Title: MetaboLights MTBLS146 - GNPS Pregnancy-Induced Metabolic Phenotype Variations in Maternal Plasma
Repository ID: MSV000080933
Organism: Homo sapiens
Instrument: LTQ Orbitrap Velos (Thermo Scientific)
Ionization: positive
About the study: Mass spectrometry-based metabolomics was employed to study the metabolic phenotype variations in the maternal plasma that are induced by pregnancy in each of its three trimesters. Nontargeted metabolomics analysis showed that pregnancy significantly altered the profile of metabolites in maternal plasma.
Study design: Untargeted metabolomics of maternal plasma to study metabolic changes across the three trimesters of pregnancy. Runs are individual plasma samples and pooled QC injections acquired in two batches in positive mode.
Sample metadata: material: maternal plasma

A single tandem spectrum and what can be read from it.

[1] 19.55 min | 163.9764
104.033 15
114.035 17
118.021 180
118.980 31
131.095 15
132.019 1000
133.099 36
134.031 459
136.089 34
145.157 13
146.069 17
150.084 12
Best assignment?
Likely inorganic or metal-containing ion. This scan alone may not settle the call.
